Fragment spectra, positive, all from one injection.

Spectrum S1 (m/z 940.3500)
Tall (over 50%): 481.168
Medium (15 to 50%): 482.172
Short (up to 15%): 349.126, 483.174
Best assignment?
Tentative composition C42H60NaO22+. The selected precursor is its M+1 isotope peak. Estimated probability 0.77. Retention time: 123 s.

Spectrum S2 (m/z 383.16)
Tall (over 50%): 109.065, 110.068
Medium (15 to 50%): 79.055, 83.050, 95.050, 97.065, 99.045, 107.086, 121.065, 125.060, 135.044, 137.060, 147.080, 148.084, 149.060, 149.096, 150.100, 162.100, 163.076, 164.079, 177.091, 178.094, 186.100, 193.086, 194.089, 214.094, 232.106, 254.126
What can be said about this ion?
Low-mass fragments fit 149.096 C10H13O+, 137.060 C8H9O2+, 125.060 C7H9O2+, 121.065 C8H9O+, 109.065 C7H9O+, 107.086 C8H11+, 99.045 C5H7O2+, 97.065 C6H9O+, 95.050 C6H7O+, 83.050 C5H7O+, 79.055 C6H7+. Retention time: 125 s.

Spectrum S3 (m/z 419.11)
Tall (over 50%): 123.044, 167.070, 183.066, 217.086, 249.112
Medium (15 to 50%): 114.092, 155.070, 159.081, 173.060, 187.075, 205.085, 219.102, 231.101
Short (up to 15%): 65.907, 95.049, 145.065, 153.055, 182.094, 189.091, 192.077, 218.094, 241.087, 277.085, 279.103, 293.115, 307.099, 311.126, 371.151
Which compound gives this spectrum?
Low-mass fragments fit 155.070 C8H11O3+, 153.055 C8H9O3+, 145.065 C10H9O+, 123.044 C7H7O2+, 114.092 C6H12NO+, 95.049 C6H7O+. Retention time: 126 s.

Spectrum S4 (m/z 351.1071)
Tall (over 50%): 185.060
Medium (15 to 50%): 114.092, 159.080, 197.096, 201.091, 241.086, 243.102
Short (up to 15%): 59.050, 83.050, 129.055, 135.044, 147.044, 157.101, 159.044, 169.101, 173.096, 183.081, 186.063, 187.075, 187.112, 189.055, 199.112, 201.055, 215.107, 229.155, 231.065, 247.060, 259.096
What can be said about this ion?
Low-mass fragments fit 157.101 C12H13+, 129.055 C6H9O3+, 114.092 C6H12NO+, 83.050 C5H7O+. Retention time: 136 s.

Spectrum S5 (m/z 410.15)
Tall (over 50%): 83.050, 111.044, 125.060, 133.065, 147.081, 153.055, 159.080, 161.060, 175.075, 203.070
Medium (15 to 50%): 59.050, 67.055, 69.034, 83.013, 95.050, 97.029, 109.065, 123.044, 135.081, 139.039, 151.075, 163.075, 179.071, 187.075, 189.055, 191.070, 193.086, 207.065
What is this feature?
Low-mass fragments fit 153.055 C8H9O3+, 139.039 C7H7O3+, 135.081 C9H11O+, 125.060 C7H9O2+, 123.044 C7H7O2+, 111.044 C6H7O2+, 109.065 C7H9O+, 97.029 C5H5O2+, 95.050 C6H7O+, 83.050 C5H7O+, 83.013 C4H3O2+. Retention time: 137 s.

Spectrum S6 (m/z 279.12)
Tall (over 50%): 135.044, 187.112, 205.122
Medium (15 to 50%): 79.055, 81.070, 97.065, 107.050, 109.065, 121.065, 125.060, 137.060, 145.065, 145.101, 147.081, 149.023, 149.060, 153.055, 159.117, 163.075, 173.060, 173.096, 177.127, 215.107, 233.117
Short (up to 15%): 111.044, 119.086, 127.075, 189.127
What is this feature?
Low-mass fragments fit 153.055 C8H9O3+, 127.075 C7H11O2+, 125.060 C7H9O2+, 121.065 C8H9O+, 119.086 C9H11+, 111.044 C6H7O2+, 109.065 C7H9O+, 107.050 C7H7O+, 97.065 C6H9O+, 81.070 C6H9+, 79.055 C6H7+. Retention time: 138 s.

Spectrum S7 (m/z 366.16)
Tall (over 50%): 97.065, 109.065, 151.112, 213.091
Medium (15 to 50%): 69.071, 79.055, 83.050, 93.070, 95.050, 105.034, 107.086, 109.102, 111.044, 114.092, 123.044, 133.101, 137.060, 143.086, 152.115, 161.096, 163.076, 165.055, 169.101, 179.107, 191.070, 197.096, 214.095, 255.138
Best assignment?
Low-mass fragments fit 169.101 C13H13+, 151.112 C10H15O+, 143.086 C11H11+, 133.101 C10H13+, 123.044 C7H7O2+, 114.092 C6H12NO+, 111.044 C6H7O2+, 109.102 C8H13+, 109.065 C7H9O+, 107.086 C8H11+, 97.065 C6H9O+, 95.050 C6H7O+, 93.070 C7H9+, 83.050 C5H7O+, 79.055 C6H7+. Retention time: 139 s.

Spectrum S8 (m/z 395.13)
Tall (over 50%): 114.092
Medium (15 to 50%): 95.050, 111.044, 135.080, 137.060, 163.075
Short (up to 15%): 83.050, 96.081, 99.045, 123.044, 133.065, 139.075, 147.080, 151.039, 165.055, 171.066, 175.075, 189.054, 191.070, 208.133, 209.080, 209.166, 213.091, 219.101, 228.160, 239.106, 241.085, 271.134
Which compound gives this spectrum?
Low-mass fragments fit 171.066 C8H11O4+, 151.039 C8H7O3+, 147.080 C10H11O+, 135.080 C9H11O+, 123.044 C7H7O2+, 114.092 C6H12NO+, 111.044 C6H7O2+, 99.045 C5H7O2+, 96.081 C6H10N+, 95.050 C6H7O+, 83.050 C5H7O+. Retention time: 139 s.

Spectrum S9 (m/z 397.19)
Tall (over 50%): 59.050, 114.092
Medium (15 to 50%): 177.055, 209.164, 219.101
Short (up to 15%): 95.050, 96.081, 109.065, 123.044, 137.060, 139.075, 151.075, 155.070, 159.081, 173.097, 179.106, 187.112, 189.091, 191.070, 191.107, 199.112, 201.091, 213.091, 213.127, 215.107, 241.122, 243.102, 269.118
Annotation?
Low-mass fragments fit 155.070 C8H11O3+, 123.044 C7H7O2+, 114.092 C6H12NO+, 109.065 C7H9O+, 96.081 C6H10N+, 95.050 C6H7O+. Retention time: 148 s.

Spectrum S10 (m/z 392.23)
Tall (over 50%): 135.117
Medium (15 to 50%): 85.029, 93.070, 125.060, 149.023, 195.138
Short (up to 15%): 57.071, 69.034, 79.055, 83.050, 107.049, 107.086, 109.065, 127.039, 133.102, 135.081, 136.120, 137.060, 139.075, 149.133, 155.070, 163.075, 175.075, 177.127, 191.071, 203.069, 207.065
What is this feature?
Low-mass fragments fit 155.070 C8H11O3+, 149.133 C11H17+, 149.023 C8H5O3+, 135.117 C10H15+, 135.081 C9H11O+, 133.102 C10H13+, 127.039 C6H7O3+, 125.060 C7H9O2+, 109.065 C7H9O+, 107.086 C8H11+, 107.049 C7H7O+, 93.070 C7H9+, 85.029 C4H5O2+, 83.050 C5H7O+, 79.055 C6H7+, 69.034 C4H5O+. Retention time: 149 s.

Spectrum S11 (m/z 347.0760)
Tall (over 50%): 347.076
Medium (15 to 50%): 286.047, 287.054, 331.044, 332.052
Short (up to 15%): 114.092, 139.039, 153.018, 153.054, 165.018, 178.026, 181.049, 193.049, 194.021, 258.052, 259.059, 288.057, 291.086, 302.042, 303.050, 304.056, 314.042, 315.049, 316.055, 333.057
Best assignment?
Low-mass fragments fit 153.054 C8H9O3+, 139.039 C7H7O3+, 114.092 C6H12NO+. Retention time: 155 s.

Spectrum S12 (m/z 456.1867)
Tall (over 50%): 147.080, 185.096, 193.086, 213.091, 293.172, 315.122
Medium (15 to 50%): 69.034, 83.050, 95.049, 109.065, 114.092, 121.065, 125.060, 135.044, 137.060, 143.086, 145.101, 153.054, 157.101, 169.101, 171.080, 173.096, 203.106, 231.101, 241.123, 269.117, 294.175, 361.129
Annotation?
Low-mass fragments fit 171.080 C12H11O+, 157.101 C12H13+, 147.080 C10H11O+, 143.086 C11H11+, 125.060 C7H9O2+, 121.065 C8H9O+, 114.092 C6H12NO+, 109.065 C7H9O+, 95.049 C6H7O+, 83.050 C5H7O+. Retention time: 157 s.

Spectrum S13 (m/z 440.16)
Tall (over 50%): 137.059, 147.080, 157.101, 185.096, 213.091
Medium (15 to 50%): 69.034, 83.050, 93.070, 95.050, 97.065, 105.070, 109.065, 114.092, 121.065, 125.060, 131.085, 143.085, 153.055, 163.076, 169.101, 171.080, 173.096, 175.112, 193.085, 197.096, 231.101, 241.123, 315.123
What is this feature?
Low-mass fragments fit 169.101 C13H13+, 157.101 C12H13+, 153.055 C8H9O3+, 147.080 C10H11O+, 143.085 C11H11+, 131.085 C10H11+, 125.060 C7H9O2+, 121.065 C8H9O+, 114.092 C6H12NO+, 109.065 C7H9O+, 105.070 C8H9+, 97.065 C6H9O+, 95.050 C6H7O+, 93.070 C7H9+, 83.050 C5H7O+, 69.034 C4H5O+. Retention time: 157 s.

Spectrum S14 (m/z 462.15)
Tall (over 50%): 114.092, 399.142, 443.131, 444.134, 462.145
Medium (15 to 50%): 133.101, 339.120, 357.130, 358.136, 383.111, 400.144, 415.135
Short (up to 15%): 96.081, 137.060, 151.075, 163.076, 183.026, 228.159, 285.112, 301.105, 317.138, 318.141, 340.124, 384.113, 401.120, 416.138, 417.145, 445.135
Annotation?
Low-mass fragments fit 137.060 C8H9O2+, 133.101 C10H13+, 114.092 C6H12NO+. Retention time: 158 s.

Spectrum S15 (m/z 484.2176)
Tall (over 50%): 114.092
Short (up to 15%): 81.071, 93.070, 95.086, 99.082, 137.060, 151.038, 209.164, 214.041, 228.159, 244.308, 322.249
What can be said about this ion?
Low-mass fragments fit 137.060 C8H9O2+, 114.092 C6H12NO+, 95.086 C7H11+, 93.070 C7H9+, 81.071 C6H9+. Retention time: 158 s.

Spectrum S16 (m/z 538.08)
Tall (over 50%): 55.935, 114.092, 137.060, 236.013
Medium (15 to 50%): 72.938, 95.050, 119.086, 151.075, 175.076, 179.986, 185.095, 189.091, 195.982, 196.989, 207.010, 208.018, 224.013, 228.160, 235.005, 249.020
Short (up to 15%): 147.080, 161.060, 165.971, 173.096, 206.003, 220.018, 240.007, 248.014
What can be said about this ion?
Low-mass fragments fit 147.080 C10H11O+, 119.086 C9H11+, 114.092 C6H12NO+, 95.050 C6H7O+. Retention time: 158 s.

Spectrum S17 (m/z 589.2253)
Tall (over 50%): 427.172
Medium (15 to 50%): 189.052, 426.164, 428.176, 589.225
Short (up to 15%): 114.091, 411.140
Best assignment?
Low-mass fragments fit 114.091 C6H12NO+. Retention time: 159 s.

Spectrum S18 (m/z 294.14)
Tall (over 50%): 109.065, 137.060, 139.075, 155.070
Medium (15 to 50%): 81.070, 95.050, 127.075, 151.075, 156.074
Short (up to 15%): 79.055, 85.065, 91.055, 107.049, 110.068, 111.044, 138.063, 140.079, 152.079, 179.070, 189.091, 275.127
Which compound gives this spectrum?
Low-mass fragments fit 91.055 C7H7+, 85.065 C5H9O+, 81.070 C6H9+. Retention time: 164 s.

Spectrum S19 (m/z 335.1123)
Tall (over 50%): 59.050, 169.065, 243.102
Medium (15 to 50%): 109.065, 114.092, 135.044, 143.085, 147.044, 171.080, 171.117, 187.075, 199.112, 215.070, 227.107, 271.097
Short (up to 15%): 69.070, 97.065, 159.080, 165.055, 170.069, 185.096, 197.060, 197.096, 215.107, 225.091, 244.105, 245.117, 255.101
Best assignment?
Low-mass fragments fit 171.117 C13H15+, 171.080 C12H11O+, 143.085 C11H11+, 114.092 C6H12NO+, 109.065 C7H9O+, 97.065 C6H9O+, 69.070 C5H9+. Retention time: 165 s.

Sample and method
Source: Euphorbiaceae
Acquired on: Q-Exactive Plus
Preparation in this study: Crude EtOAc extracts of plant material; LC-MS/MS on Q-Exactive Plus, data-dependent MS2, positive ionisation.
Setting: New Caledonia
Method: Q-Exactive Plus, ddMS2, positive mode
Material: plant crude extract
Extract: ethyl acetate
Title: New Caledonian Euphorbiaceae part2
